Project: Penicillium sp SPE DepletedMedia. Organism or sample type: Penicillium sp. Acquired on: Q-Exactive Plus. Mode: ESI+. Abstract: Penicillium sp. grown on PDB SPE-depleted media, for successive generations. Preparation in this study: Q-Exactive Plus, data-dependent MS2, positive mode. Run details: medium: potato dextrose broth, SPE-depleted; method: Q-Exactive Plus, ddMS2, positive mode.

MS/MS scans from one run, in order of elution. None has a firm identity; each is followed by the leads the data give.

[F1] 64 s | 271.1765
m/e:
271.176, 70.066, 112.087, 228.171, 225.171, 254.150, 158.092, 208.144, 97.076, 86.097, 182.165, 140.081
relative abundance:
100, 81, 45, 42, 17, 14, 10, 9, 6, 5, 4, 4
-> Small ions: 112.087 C5H10N3+, 97.076 C5H9N2+, 86.097 C5H12N+, 70.066 C4H8N+. Possible markers: 70.066 (proline immonium). No confident formula. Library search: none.

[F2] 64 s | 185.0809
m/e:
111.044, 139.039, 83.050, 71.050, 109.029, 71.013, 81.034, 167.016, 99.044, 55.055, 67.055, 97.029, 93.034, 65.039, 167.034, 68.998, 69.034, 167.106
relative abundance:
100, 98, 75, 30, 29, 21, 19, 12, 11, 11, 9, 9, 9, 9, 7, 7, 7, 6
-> Small ions: 111.044 C6H7O2+, 109.029 C6H5O2+, 99.044 C5H7O2+, 97.029 C5H5O2+, 93.034 C6H5O+, 83.050 C5H7O+, 81.034 C5H5O+. No confident formula. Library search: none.

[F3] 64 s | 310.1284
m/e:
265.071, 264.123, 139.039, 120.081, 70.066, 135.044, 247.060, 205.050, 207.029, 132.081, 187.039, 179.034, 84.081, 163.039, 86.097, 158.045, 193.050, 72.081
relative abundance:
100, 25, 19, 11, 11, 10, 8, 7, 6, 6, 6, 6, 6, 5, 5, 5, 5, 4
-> Small ions: 158.045 C6H8NO4+, 132.081 C9H10N+, 86.097 C5H12N+, 84.081 C5H10N+. No confident formula. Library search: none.

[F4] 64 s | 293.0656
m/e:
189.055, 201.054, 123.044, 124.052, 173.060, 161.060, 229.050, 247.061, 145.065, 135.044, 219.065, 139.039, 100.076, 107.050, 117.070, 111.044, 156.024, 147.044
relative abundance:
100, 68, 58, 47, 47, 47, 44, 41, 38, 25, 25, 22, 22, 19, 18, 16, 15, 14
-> Small ions: 123.044 C7H7O2+, 117.070 C9H9+, 111.044 C6H7O2+, 107.050 C7H7O+, 100.076 C5H10NO+. No confident formula. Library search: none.

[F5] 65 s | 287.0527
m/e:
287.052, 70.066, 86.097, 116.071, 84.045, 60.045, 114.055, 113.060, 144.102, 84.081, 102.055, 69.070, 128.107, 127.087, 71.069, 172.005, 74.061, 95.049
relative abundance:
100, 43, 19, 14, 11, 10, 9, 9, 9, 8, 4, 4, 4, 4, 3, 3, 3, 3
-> Small ions: 116.071 C5H10NO2+, 114.055 C5H8NO2+, 113.060 C6H9O2+, 102.055 C4H8NO2+, 95.049 C6H7O+, 86.097 C5H12N+, 84.081 C5H10N+, 84.045 C4H6NO+, 70.066 C4H8N+, 69.070 C5H9+. Possible markers: 86.097 (leucine or isoleucine immonium), 84.081 (lysine or pipecolate immonium), 84.045 (glutamate or glutamine fragment). No confident formula. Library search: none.

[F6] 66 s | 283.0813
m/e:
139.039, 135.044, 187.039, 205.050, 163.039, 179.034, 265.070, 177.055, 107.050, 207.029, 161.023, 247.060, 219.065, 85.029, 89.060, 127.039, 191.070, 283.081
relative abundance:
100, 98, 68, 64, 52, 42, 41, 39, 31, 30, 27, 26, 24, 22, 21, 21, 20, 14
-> Small ions: 127.039 C6H7O3+, 107.050 C7H7O+, 89.060 C4H9O2+, 85.029 C4H5O2+. Possible markers: 89.060 (polyethylene glycol unit). No confident formula. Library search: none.

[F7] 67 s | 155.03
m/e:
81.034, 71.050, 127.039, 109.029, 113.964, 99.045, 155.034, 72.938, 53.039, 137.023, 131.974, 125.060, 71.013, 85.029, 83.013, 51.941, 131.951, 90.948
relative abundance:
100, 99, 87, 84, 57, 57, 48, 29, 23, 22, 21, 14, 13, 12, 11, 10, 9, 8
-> Small ions: 99.045 C5H7O2+, 81.034 C5H5O+. No confident formula. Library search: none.

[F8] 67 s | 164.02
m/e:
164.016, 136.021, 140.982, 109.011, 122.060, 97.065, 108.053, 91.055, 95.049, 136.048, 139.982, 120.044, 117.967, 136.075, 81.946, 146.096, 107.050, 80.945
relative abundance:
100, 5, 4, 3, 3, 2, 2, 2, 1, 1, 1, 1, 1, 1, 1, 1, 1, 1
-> No confident formula. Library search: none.

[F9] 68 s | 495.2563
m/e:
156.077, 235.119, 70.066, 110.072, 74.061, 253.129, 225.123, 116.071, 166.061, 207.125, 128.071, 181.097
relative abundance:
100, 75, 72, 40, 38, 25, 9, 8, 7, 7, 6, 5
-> Small ions: 166.061 C7H8N3O2+, 128.071 C6H10NO2+, 116.071 C5H10NO2+, 110.072 C5H8N3+, 74.061 C3H8NO+. Possible markers: 110.072 (histidine immonium). No confident formula. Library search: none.

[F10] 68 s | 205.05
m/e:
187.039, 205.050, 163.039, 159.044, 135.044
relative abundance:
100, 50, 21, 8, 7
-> No confident formula. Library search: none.

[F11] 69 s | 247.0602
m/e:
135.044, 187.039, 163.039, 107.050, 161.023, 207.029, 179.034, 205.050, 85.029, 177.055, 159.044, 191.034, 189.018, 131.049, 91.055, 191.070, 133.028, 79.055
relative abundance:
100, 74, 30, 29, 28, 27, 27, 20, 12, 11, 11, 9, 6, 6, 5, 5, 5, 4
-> Small ions: 131.049 C9H7O+, 107.050 C7H7O+, 91.055 C7H7+, 85.029 C4H5O2+. No confident formula. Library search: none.

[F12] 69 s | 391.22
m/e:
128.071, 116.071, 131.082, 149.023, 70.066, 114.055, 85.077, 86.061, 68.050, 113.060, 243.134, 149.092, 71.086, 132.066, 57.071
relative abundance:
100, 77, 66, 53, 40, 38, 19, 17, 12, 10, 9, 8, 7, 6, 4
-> Small ions: 149.023 C8H5O3+, 132.066 C5H10NO3+, 131.082 C5H11N2O2+, 128.071 C6H10NO2+, 116.071 C5H10NO2+, 114.055 C5H8NO2+, 113.060 C6H9O2+, 86.061 C4H8NO+, 85.077 C4H9N2+. Possible markers: 149.023 (phthalate). No confident formula. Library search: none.

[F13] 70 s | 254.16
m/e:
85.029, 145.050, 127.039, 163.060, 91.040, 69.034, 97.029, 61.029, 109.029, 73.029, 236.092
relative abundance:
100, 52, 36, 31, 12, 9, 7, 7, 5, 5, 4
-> Small ions: 91.040 C3H7O3+. No confident formula. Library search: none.

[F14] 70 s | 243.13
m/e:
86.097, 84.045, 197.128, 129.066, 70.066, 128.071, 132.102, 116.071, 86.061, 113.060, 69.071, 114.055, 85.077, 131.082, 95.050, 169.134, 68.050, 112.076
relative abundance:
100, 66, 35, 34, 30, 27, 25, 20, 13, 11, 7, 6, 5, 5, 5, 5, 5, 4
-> Small ions: 132.102 C6H14NO2+, 131.082 C5H11N2O2+, 116.071 C5H10NO2+, 86.097 C5H12N+, 86.061 C4H8NO+, 85.077 C4H9N2+, 84.045 C4H6NO+. Possible markers: 86.097 (leucine or isoleucine immonium), 84.045 (glutamate or glutamine fragment). No confident formula. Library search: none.

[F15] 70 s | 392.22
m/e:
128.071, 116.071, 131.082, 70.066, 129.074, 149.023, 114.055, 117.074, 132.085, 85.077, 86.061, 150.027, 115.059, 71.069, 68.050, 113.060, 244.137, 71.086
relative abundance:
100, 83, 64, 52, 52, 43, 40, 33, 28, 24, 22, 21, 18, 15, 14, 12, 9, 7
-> Small ions: 131.082 C5H11N2O2+, 128.071 C6H10NO2+, 116.071 C5H10NO2+, 114.055 C5H8NO2+, 113.060 C6H9O2+, 86.061 C4H8NO+, 85.077 C4H9N2+, 71.086 C5H11+, 70.066 C4H8N+. Possible markers: 70.066 (proline immonium). No confident formula. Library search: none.

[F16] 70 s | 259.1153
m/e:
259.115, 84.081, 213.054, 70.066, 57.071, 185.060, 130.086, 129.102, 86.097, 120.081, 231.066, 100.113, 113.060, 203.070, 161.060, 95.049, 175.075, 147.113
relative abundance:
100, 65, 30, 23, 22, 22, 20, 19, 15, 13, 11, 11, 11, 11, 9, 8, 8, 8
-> Small ions: 130.086 C6H12NO2+, 129.102 C6H13N2O+, 120.081 C8H10N+, 100.113 C6H14N+, 95.049 C6H7O+, 86.097 C5H12N+, 84.081 C5H10N+, 70.066 C4H8N+. Possible markers: 120.081 (phenylalanine immonium), 86.097 (leucine or isoleucine immonium), 84.081 (lysine or pipecolate immonium). No confident formula. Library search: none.

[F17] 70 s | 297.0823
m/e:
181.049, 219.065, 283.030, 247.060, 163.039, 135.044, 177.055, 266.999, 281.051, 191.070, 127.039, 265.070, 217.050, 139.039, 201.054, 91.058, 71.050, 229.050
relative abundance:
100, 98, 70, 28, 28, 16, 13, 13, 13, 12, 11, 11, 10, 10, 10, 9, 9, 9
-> Small ions: 127.039 C6H7O3+. No confident formula. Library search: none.

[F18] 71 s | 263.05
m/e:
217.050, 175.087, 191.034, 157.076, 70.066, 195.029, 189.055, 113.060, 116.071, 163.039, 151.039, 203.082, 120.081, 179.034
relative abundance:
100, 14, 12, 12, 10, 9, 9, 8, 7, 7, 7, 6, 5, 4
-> Small ions: 157.076 C10H9N2+, 151.039 C8H7O3+, 120.081 C8H10N+. No confident formula. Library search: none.

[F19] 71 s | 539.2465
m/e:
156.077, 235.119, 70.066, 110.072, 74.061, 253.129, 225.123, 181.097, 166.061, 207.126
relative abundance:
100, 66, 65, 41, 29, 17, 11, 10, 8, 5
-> Small ions: 166.061 C7H8N3O2+, 156.077 C6H10N3O2+, 110.072 C5H8N3+, 74.061 C3H8NO+. Possible markers: 110.072 (histidine immonium). No confident formula. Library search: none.

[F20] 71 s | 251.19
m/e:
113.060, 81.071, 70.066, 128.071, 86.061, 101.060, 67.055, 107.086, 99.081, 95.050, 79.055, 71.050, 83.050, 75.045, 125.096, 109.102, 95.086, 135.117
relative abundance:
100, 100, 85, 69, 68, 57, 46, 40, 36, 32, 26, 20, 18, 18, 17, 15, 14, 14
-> No confident formula. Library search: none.

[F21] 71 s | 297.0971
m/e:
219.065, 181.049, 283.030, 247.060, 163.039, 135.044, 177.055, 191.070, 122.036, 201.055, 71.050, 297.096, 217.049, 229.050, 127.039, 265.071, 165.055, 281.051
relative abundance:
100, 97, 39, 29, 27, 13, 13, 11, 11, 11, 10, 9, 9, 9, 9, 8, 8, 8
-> Small ions: 127.039 C6H7O3+. No confident formula. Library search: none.

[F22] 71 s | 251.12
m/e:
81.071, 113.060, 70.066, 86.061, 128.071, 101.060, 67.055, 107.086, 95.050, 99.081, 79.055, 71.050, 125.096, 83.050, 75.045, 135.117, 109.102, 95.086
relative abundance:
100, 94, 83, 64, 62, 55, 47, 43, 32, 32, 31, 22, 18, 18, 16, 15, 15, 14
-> Small ions: 125.096 C8H13O+, 109.102 C8H13+, 107.086 C8H11+, 99.081 C6H11O+, 95.086 C7H11+, 95.050 C6H7O+, 86.061 C4H8NO+, 83.050 C5H7O+, 81.071 C6H9+, 79.055 C6H7+. No confident formula. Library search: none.

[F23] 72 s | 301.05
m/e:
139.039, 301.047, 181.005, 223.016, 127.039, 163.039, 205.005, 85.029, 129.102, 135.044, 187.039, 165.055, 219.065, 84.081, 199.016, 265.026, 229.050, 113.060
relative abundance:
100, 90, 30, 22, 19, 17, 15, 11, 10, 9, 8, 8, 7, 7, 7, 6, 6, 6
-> Likely calcium adduct ion: CaC13H13N2O4+.

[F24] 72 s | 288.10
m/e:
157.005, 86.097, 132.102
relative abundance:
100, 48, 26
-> Small ions: 132.102 C6H14NO2+, 86.097 C5H12N+. Possible markers: 86.097 (leucine or isoleucine immonium). No confident formula. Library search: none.

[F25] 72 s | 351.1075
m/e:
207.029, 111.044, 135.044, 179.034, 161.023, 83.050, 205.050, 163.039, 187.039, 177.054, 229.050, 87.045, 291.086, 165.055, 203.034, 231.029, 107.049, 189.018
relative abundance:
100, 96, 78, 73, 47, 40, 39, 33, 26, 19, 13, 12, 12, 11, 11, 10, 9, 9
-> Small ions: 111.044 C6H7O2+, 107.049 C7H7O+, 87.045 C4H7O2+, 83.050 C5H7O+. No confident formula. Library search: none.
